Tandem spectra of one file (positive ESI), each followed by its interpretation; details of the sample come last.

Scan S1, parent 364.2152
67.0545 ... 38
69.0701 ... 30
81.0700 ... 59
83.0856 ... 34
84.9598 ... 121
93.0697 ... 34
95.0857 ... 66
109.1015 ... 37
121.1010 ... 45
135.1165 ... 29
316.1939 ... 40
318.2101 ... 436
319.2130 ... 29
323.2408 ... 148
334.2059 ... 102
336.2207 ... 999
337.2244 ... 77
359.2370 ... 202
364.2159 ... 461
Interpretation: Neutral losses: CO to 336.2207, CH2O to 334.2059, CH2O2 to 318.2101. Formula candidates: C17H34NO5S+ (68% of fragment height). The first would be C17H33NO5S as [M+H]+. Under C17H34NO5S+: assigned ions: 336.2207 C16H34NO4S+, 334.2059 C16H32NO4S+, 318.2101 C16H32NO3S+, 316.1939 C16H30NO3S+, 121.1010 C9H13+, 95.0857 C7H11+, 81.0700 C6H9+. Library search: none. tR 439 s.

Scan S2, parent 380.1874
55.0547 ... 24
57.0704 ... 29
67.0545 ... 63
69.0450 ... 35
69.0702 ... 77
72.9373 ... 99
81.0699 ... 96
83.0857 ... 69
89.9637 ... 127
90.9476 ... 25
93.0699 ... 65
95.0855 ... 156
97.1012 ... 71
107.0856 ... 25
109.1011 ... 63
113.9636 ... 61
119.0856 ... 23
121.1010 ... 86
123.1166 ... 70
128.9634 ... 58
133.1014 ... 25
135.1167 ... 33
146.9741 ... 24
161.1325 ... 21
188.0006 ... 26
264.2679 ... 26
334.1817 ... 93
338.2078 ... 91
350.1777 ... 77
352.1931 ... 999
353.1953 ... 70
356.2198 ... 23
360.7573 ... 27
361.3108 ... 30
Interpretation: Neutral losses: CO to 352.1931. By mass alone: 123.1166 C9H15+, 121.1010 C9H13+, 109.1011 C8H13+, 97.1012 C7H13+, 95.0855 C7H11+, 93.0699 C7H9+, 83.0857 C6H11+, 81.0699 C6H9+, 69.0702 C5H9+, 67.0545 C5H7+. No formula scored well. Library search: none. tR 440 s.

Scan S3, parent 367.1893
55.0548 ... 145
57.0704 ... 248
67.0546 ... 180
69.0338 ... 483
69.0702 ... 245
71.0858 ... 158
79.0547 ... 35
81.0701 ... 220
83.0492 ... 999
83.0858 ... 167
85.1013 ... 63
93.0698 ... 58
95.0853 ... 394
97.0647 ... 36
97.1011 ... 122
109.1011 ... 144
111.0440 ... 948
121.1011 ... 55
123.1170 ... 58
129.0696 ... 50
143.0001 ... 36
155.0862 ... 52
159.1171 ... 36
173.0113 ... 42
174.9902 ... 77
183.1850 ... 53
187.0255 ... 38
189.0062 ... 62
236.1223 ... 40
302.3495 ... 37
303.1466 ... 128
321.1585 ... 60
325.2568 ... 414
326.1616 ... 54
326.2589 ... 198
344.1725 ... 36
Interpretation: By mass alone: 129.0696 C10H9+, 123.1170 C9H15+, 121.1011 C9H13+, 111.0440 C6H7O2+, 109.1011 C8H13+, 97.1011 C7H13+, 95.0853 C7H11+, 93.0698 C7H9+, 85.1013 C6H13+, 83.0858 C6H11+, 83.0492 C5H7O+, 81.0701 C6H9+, 71.0858 C5H11+, 69.0702 C5H9+, 69.0338 C4H5O+, 67.0546 C5H7+, 57.0704 C4H9+, 55.0548 C4H7+. Formula candidates: C23H27O4+ (77% of fragment height). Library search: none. tR 455 s.

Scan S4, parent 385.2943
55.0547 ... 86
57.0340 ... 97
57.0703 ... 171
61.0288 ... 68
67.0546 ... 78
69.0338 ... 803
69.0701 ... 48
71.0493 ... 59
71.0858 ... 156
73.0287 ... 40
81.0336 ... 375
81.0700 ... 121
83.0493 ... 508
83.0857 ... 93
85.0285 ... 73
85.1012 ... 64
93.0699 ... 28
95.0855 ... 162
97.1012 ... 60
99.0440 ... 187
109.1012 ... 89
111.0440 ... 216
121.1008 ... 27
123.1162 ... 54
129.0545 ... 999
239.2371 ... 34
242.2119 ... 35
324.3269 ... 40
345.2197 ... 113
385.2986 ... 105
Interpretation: [M+H-H2O]+ of C22H42O6; a weak lead is Span 40, CCCCCCCCCCCCCCCC(=O)OCC(O)C1OCC(O)C1O or something close to it. Likely class: Fatty Acyls. (p = 0.64). tR 440 s.
Assigned peaks: 385.2986: C22H41O5+ (precursor) | 129.0545: C6H9O3+ | 123.1162: C9H15+ | 111.0440: C6H7O2+ | 109.1012: C8H13+ | 99.0440: C5H7O2+ | 97.1012: C7H13+ | 95.0855: C7H11+ | 85.1012: C6H13+ | 85.0285: C4H5O2+ | 83.0857: C6H11+ | 83.0493: C5H7O+ | 81.0700: C6H9+ | 81.0336: C5H5O+ | 73.0287: C3H5O2+ | 71.0858: C5H11+ | 71.0493: C4H7O+ | 69.0701: C5H9+ | 69.0338: C4H5O+ | 67.0546: C5H7+ | 61.0288: C2H5O2+ | 57.0703: C4H9+ | 57.0340: C3H5O+ | 55.0547: C4H7+
Candidates, with the chance of each: Span 40, CCCCCCCCCCCCCCCC(=O)OCC(O)C1OCC(O)C1O as [M+H-H2O]+: 0.64 | CCCCCCCCCCCCCCCC(=O)OC1COC2C(O)COC12 as [M+H]+: 0.18 | something else: 0.18

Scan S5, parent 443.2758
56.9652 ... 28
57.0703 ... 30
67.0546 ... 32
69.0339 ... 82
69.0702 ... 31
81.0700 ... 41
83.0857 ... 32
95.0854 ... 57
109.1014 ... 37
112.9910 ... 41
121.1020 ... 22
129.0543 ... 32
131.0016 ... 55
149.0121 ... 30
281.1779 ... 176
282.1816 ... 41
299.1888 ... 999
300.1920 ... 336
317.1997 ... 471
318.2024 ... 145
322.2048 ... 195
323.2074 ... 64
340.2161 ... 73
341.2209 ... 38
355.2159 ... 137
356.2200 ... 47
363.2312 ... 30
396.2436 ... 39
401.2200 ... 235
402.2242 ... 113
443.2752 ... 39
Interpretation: By mass alone: 95.0854 C7H11+, 69.0339 C4H5O+. No formula scored well. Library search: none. tR 445 s.

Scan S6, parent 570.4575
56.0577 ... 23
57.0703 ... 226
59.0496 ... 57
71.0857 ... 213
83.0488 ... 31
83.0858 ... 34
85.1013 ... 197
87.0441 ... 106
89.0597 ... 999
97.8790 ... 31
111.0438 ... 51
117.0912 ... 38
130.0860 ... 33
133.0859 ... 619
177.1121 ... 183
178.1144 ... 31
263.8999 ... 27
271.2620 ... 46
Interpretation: [M+NH4]+ of C29H60O9; a weak lead is CCCCCCCCCCCCCOCCOCCOCCOCCOCCOCCOCCOCCO or something close to it. Likely class: Organooxygen compounds. (p = 0.54). tR 450 s.
Assigned peaks: 177.1121: C8H17O4+ | 133.0859: C6H13O3+ | 111.0438: C6H7O2+ | 89.0597: C4H9O2+ | 87.0441: C4H7O2+ | 85.1013: C6H13+ | 71.0857: C5H11+ | 59.0496: C3H7O+ | 57.0703: C4H9+
Candidates for C29H60O9 [M+NH4]+, with the chance of each: CCCCCCCCCCCCCOCCOCCOCCOCCOCCOCCOCCOCCO: 0.54 | CC(C)CCCCCCCCCCOCCOCCOCCOCCOCCOCCOCCOCCO: 0.05 | CCCCCCCCCCCC(C)OCCOCCOCCOCCOCCOCCOCCOCCO: 0.04 | something else: 0.37

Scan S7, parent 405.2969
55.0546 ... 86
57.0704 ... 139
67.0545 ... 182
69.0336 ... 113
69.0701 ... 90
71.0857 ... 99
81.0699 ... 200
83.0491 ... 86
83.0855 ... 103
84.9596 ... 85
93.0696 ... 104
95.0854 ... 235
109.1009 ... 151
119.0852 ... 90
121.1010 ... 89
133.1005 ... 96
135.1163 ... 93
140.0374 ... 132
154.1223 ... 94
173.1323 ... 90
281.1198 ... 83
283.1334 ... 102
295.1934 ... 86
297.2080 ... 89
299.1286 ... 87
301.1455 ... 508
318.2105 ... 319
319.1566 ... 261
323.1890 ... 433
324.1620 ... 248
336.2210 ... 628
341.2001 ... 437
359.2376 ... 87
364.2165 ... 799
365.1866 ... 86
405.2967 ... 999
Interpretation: By mass alone: 173.1323 C13H17+, 154.1223 C9H16NO+, 135.1163 C10H15+, 121.1010 C9H13+, 119.0852 C9H11+, 109.1009 C8H13+, 95.0854 C7H11+, 93.0696 C7H9+, 83.0855 C6H11+, 83.0491 C5H7O+, 81.0699 C6H9+, 71.0857 C5H11+, 69.0701 C5H9+, 69.0336 C4H5O+, 67.0545 C5H7+, 57.0704 C4H9+, 55.0546 C4H7+. No formula scored well. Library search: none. tR 453 s.

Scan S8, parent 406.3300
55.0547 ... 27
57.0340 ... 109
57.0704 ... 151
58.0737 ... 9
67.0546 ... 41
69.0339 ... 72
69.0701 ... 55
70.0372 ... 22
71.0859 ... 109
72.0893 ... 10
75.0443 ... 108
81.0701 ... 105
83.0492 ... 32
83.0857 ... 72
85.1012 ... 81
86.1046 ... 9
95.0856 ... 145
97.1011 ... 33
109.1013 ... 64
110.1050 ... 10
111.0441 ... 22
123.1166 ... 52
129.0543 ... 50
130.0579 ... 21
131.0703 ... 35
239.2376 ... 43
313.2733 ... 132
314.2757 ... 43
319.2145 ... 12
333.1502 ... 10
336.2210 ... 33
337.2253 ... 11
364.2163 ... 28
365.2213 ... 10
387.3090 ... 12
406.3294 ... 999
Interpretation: By mass alone: 131.0703 C6H11O3+, 129.0543 C6H9O3+, 123.1166 C9H15+, 111.0441 C6H7O2+, 109.1013 C8H13+, 97.1011 C7H13+, 95.0856 C7H11+, 85.1012 C6H13+, 83.0857 C6H11+, 83.0492 C5H7O+, 81.0701 C6H9+, 75.0443 C3H7O2+, 71.0859 C5H11+, 69.0701 C5H9+, 69.0339 C4H5O+, 67.0546 C5H7+, 57.0704 C4H9+, 57.0340 C3H5O+, 55.0547 C4H7+. Formula candidates: C25H44NO3+ (93% of fragment height). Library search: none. tR 442 s.

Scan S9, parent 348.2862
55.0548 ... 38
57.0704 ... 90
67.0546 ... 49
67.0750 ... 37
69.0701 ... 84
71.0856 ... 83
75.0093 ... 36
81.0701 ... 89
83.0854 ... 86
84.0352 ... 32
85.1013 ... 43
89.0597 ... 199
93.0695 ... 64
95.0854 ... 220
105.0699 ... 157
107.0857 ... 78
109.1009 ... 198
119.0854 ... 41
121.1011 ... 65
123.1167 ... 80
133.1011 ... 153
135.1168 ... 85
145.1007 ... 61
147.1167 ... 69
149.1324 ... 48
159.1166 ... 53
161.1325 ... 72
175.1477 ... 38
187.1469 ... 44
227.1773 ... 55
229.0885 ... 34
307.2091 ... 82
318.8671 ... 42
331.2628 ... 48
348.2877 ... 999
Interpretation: By mass alone: 147.1167 C11H15+, 145.1007 C11H13+, 135.1168 C10H15+, 133.1011 C10H13+, 123.1167 C9H15+, 121.1011 C9H13+, 119.0854 C9H11+, 109.1009 C8H13+, 107.0857 C8H11+, 105.0699 C8H9+, 95.0854 C7H11+, 93.0695 C7H9+, 89.0597 C4H9O2+, 85.1013 C6H13+, 83.0854 C6H11+, 81.0701 C6H9+, 71.0856 C5H11+, 69.0701 C5H9+, 67.0546 C5H7+, 57.0704 C4H9+, 55.0548 C4H7+. Formula candidates: C17H38N3O4+ (92% of fragment height). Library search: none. tR 441 s.

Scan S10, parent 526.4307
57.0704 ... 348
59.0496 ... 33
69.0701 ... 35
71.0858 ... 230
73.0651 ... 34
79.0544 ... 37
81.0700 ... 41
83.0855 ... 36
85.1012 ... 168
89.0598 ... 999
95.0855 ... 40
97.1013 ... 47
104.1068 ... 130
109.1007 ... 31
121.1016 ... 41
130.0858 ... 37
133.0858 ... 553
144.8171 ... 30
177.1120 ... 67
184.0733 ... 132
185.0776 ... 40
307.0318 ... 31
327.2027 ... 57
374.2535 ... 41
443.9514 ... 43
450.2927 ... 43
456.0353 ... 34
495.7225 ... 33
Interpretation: [M+NH4]+ of C27H56O8; a weak lead is CCCCCCCCCCCCCOCCOCCOCCOCCOCCOCCOCCO or something close to it. Likely class: Organooxygen compounds. (p = 0.67). tR 452 s.
Assigned peaks: 184.0733: C9H12O4+• | 121.1016: C9H13+ | 97.1013: C7H13+ | 85.1012: C6H13+ | 81.0700: C6H9+ | 71.0858: C5H11+ | 57.0704: C4H9+
Candidates for C27H56O8 [M+NH4]+, with the chance of each: CCCCCCCCCCCCCOCCOCCOCCOCCOCCOCCOCCO: 0.67 | CC(C)CCCCCCCCCCOCCOCCOCCOCCOCCOCCOCCO: 0.04 | something else: 0.29

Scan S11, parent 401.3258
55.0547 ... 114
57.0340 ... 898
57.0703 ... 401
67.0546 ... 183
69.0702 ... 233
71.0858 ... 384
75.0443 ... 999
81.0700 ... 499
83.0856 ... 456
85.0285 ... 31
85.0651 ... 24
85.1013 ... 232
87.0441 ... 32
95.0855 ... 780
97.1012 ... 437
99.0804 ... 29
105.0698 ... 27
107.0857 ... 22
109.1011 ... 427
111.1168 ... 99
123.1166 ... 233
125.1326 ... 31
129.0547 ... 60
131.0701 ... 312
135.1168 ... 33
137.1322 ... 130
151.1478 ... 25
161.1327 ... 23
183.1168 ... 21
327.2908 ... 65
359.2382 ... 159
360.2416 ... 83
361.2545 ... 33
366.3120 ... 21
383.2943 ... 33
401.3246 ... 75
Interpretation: Best ion formula, uncertain: C23H45O5+. tR 459 s.
Assigned peaks: 401.3246: C23H45O5+ (precursor) | 137.1322: C10H17+ | 131.0701: C6H11O3+ | 129.0547: C6H9O3+ | 123.1166: C9H15+ | 111.1168: C8H15+ | 109.1011: C8H13+ | 97.1012: C7H13+ | 95.0855: C7H11+ | 85.1013: C6H13+ | 83.0856: C6H11+ | 81.0700: C6H9+ | 75.0443: C3H7O2+ | 71.0858: C5H11+ | 69.0702: C5H9+ | 67.0546: C5H7+ | 57.0703: C4H9+ | 57.0340: C3H5O+ | 55.0547: C4H7+

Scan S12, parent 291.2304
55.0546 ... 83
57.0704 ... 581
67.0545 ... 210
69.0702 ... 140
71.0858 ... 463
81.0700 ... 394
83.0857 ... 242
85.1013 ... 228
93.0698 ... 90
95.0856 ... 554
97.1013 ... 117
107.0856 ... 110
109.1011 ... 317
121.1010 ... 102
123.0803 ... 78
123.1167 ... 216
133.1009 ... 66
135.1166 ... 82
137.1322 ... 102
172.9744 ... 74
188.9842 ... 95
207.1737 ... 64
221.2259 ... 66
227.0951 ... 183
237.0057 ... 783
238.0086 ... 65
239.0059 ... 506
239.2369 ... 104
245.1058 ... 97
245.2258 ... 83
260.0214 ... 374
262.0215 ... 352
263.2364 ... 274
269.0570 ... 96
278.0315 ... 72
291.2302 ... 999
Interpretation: Best ion formula, uncertain: C19H31O2+. This scan alone may not settle the call. (p = 0.61). tR 442 s.
Assigned peaks: 291.2302: C19H31O2+ (precursor) | 263.2364: C18H31O+ (CO lost) | 245.2258: C18H29+ (CH2O2 lost) | 221.2259: C16H29+ (C3H2O2 lost) | 207.1737: C14H23O+ (C5H8O lost) | 137.1322: C10H17+ | 135.1166: C10H15+ | 133.1009: C10H13+ | 123.1167: C9H15+ | 123.0803: C8H11O+ | 121.1010: C9H13+ | 109.1011: C8H13+ | 107.0856: C8H11+ | 97.1013: C7H13+ | 95.0856: C7H11+ | 93.0698: C7H9+ | 85.1013: C6H13+ | 83.0857: C6H11+ | 81.0700: C6H9+ | 71.0858: C5H11+ | 69.0702: C5H9+ | 67.0545: C5H7+ | 57.0704: C4H9+ | 55.0546: C4H7+

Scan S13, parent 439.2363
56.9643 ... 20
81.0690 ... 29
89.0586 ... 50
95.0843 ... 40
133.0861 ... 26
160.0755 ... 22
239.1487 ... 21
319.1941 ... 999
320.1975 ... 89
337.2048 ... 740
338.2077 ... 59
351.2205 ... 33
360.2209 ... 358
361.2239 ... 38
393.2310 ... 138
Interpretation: Neutral losses: CH2O2 to 393.2310. Formula candidates: C21H35N4O4S+ (79% of fragment height). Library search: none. tR 448 s.

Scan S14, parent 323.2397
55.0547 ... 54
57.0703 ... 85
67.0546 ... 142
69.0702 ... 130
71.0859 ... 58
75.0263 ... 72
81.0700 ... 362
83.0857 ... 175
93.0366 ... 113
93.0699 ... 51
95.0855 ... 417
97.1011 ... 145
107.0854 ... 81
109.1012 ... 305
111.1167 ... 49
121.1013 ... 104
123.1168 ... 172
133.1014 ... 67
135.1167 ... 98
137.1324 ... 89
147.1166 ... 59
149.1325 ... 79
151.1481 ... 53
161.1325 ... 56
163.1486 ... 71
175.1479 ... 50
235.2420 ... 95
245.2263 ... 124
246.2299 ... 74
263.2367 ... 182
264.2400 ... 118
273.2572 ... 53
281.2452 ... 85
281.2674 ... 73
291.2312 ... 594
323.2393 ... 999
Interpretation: By mass alone: 163.1486 C12H19+, 161.1325 C12H17+, 151.1481 C11H19+, 149.1325 C11H17+, 147.1166 C11H15+, 137.1324 C10H17+, 135.1167 C10H15+, 133.1014 C10H13+, 123.1168 C9H15+, 121.1013 C9H13+, 111.1167 C8H15+, 109.1012 C8H13+, 107.0854 C8H11+, 97.1011 C7H13+, 95.0855 C7H11+, 93.0699 C7H9+, 83.0857 C6H11+, 81.0700 C6H9+, 71.0859 C5H11+, 69.0702 C5H9+, 67.0546 C5H7+, 57.0703 C4H9+, 55.0547 C4H7+. No formula scored well. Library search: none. tR 440 s.

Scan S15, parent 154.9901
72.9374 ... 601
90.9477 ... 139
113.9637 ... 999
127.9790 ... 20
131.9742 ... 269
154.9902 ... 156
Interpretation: Reads as inorganic or metal-containing ion. (p = 0.80). tR 449 s.

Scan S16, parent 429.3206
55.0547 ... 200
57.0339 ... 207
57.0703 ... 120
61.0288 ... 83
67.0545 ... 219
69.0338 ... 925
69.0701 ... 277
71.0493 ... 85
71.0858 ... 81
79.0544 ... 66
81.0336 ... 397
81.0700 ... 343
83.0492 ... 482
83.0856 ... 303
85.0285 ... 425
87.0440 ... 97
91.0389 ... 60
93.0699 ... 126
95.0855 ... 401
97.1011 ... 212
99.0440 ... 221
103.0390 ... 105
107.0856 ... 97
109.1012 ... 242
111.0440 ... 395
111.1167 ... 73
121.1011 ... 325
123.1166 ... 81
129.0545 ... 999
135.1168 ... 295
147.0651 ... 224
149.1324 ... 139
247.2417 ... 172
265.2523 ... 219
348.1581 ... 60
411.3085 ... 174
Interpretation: [M+H]+ of C24H44O6; a weak lead is Sorbitan monooleate, CCCCCCCCC=CCCCCCCCC(=O)OCC(O)C1OCC(O)C1O or something close to it. Likely class: Fatty Acyls. (p = 0.52). tR 456 s.
Assigned peaks: 265.2523: C18H33O+ | 247.2417: C18H31+ | 149.1324: C11H17+ | 147.0651: C6H11O4+ | 135.1168: C10H15+ | 129.0545: C6H9O3+ | 123.1166: C9H15+ | 121.1011: C9H13+ | 111.1167: C8H15+ | 111.0440: C6H7O2+ | 109.1012: C8H13+ | 107.0856: C8H11+ | 103.0390: C4H7O3+ | 99.0440: C5H7O2+ | 97.1011: C7H13+ | 95.0855: C7H11+ | 93.0699: C7H9+ | 91.0389: C3H7O3+ | 87.0440: C4H7O2+ | 85.0285: C4H5O2+ | 83.0856: C6H11+ | 83.0492: C5H7O+ | 81.0700: C6H9+ | 81.0336: C5H5O+ | 79.0544: C6H7+ | 71.0858: C5H11+ | 71.0493: C4H7O+ | 69.0701: C5H9+ | 69.0338: C4H5O+ | 67.0545: C5H7+ | 61.0288: C2H5O2+ | 57.0703: C4H9+ | 57.0339: C3H5O+ | 55.0547: C4H7+
Candidates for C24H44O6 [M+H]+, with the chance of each: Sorbitan monooleate, CCCCCCCCC=CCCCCCCCC(=O)OCC(O)C1OCC(O)C1O: 0.50 | CCCCCCCCC=CCCCCCCCC(=O)OC(CO)C1OCC(O)C1O: 0.05 | something else: 0.45

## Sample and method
Sample origin: Mus musculus
Acquired on: Q Exactive
Study design: Mouse serum metabolomics comparing sleep-deprived mice with controls. Serum was collected at necropsy and analysed by untargeted LC-MS/MS in positive mode.
Preparation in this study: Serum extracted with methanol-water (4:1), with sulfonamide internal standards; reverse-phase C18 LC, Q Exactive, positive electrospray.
Sample: extract: methanol-water (4:1); strain: C57BL/6N; method: C18 reverse phase, positive mode, Q Exactive; treatment: sleep deprivation; material: serum
Project: ONR Primary - plasma
